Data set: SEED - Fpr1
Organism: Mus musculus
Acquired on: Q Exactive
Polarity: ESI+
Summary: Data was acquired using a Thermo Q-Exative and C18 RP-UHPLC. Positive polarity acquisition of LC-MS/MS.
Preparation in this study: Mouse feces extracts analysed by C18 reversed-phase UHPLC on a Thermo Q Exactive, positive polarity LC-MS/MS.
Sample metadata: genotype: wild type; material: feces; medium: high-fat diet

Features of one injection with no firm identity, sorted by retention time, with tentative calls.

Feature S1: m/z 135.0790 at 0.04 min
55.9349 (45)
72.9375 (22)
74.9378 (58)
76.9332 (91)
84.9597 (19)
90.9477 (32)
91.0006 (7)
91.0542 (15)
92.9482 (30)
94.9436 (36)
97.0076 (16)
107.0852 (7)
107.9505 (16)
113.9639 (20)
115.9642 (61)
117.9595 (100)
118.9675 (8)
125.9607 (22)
Reads as inorganic or metal-containing ion. (p = 0.80)

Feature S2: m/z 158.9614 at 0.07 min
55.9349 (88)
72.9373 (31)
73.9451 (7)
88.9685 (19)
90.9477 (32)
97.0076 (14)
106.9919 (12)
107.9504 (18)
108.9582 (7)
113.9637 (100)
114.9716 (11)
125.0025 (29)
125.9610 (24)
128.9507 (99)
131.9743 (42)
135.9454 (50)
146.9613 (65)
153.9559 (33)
Reads as inorganic or metal-containing ion. (p = 0.80)

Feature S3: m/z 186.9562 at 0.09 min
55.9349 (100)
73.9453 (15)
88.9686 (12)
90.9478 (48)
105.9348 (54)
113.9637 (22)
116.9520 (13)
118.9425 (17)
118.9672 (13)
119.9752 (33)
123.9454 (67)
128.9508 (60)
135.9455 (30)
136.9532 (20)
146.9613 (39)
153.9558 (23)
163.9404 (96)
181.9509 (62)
Reads as inorganic or metal-containing ion. (p = 0.80)

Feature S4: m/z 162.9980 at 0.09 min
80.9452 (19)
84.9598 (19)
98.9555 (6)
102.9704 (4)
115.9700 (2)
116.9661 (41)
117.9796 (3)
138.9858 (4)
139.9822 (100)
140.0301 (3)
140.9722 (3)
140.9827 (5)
Reads as inorganic or metal-containing ion. (p = 0.80)

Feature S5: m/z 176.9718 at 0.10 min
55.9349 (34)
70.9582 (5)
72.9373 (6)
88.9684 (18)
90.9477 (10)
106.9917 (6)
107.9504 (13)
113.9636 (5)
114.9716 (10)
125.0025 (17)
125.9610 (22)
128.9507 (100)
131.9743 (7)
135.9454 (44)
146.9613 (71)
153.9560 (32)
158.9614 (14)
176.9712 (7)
Reads as inorganic or metal-containing ion. (p = 0.80)

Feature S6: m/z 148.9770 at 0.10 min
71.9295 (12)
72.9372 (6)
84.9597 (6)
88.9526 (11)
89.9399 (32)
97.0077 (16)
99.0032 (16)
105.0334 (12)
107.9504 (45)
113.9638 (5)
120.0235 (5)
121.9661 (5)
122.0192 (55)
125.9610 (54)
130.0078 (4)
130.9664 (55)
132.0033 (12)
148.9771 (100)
Reads as inorganic or metal-containing ion. (p = 0.80)

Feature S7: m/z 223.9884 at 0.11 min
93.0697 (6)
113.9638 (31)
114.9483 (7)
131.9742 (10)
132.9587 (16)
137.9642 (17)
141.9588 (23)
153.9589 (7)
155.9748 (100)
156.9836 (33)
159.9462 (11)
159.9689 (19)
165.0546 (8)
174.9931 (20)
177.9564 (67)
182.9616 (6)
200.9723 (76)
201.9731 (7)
Reads as inorganic or metal-containing ion. (p = 0.80)

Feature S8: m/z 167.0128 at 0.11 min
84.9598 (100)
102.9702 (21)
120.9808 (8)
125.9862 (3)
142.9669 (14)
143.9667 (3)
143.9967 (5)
Likely calcium adduct ion: CaC5H7N2O2+. (p = 0.86)

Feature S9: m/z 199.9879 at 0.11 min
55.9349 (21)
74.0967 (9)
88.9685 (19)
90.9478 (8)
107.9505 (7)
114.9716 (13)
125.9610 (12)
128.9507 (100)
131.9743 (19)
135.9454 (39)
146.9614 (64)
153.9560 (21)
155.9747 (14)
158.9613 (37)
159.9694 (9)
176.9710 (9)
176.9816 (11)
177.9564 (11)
Reads as inorganic or metal-containing ion. (p = 0.80)

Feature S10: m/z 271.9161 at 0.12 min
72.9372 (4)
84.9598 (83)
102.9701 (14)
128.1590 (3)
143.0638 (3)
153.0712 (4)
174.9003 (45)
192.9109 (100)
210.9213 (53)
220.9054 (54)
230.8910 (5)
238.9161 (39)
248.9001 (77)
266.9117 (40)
Reads as inorganic or metal-containing ion. (p = 0.80)

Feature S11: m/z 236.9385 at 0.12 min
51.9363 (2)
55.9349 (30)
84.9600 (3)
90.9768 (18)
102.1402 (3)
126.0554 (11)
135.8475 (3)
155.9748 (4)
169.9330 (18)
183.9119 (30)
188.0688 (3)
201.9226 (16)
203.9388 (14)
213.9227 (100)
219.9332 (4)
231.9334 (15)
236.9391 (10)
Reads as inorganic or metal-containing ion. (p = 0.80)

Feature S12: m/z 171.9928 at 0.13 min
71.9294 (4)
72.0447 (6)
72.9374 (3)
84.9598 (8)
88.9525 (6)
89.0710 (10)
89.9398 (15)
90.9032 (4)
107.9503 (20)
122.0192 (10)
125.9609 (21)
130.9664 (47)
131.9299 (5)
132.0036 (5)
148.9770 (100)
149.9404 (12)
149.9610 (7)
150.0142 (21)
Reads as inorganic or metal-containing ion. (p = 0.80)

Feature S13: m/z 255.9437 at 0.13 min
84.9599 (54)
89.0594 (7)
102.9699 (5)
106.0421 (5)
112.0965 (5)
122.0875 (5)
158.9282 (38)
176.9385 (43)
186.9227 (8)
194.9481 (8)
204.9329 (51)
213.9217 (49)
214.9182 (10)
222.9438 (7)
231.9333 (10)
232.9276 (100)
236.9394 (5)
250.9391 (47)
Reads as inorganic or metal-containing ion. (p = 0.80)

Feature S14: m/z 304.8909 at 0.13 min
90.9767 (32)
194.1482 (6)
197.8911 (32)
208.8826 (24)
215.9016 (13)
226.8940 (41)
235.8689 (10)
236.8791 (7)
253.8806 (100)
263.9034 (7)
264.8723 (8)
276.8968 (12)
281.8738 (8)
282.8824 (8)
Reads as inorganic or metal-containing ion. (p = 0.80)

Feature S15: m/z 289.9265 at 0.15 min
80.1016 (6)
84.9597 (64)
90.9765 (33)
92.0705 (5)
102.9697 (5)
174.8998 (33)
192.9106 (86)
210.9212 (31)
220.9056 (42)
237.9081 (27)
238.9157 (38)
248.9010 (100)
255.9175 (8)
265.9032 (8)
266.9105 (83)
Reads as inorganic or metal-containing ion. (p = 0.80)

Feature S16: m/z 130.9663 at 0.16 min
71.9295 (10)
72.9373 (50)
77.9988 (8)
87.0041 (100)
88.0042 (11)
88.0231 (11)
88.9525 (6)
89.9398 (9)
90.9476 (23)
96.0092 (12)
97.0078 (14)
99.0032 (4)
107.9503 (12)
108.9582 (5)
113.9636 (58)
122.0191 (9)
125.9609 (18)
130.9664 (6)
Likely iron adduct ion: FeC2H5NO2+. (p = 0.97)

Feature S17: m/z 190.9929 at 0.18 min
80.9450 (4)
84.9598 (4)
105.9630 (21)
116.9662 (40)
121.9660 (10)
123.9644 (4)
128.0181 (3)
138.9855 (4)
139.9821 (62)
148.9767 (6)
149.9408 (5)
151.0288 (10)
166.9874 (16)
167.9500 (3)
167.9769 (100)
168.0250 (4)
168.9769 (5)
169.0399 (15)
Reads as inorganic or metal-containing ion. (p = 0.80)

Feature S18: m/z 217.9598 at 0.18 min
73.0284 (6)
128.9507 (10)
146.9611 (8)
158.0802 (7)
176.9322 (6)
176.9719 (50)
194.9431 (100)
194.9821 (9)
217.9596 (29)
Reads as inorganic or metal-containing ion. (p = 0.80)

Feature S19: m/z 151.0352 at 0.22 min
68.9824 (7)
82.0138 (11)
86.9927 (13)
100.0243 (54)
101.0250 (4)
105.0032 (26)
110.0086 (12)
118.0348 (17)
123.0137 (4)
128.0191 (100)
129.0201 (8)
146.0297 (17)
Likely magnesium adduct ion: MgC5H7N2O2+. (p = 0.79)

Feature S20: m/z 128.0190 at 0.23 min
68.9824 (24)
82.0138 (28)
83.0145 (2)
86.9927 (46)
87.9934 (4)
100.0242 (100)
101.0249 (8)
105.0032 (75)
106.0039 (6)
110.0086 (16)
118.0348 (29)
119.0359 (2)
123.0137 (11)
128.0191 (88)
Likely magnesium adduct ion: MgC3H6NO3+. (p = 0.73)

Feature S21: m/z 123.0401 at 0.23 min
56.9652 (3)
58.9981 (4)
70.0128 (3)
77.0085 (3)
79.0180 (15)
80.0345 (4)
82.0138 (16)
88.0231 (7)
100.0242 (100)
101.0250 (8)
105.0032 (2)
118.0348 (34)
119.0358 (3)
Likely magnesium adduct ion: MgC4H7N2O+. (p = 0.87)

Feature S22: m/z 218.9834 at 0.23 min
84.0808 (3)
84.9598 (4)
102.9702 (1)
130.0861 (1)
134.9987 (2) "C4H4N2NaS+ loss of C3O3"
153.0096 (2)
162.9938 (3) "C5H4N2NaOS+ loss of C2O2"
172.9781 (2)
182.9628 (1)
190.9887 (17) "C6H4N2NaO2S+ loss of CO"
191.9895 (3)
194.9708 (4)
195.9743 (1)
196.9704 (1)
200.9730 (13)
201.9736 (2)
212.9837 (1)
218.9837 (100) "C7H4N2NaO3S+ precursor"
Ion formula probably C7H4N2NaO3S+. This spectrum alone may not be enough to confirm it. (p = 0.69)

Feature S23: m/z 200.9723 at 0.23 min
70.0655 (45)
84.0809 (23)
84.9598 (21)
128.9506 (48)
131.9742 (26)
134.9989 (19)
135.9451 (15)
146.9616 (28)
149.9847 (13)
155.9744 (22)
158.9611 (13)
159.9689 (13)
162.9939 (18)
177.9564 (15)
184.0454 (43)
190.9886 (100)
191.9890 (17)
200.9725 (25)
Likely iron adduct ion: FeC5H7NO4+. A better scan would help confirm this. (p = 0.95)

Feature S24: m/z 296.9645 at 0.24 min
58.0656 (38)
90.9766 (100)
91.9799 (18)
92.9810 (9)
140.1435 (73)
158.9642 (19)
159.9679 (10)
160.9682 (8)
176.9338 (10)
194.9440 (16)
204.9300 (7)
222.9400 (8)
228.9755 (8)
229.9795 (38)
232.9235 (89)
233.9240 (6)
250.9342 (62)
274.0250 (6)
Reads as inorganic or metal-containing ion. (p = 0.80)

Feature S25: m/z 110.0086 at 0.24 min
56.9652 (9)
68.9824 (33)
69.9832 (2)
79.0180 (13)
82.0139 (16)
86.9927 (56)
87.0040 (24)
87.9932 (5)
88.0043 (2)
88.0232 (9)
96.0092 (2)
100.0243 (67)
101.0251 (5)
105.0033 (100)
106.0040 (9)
Likely magnesium adduct ion: MgC3H4NO2+. (p = 0.88)
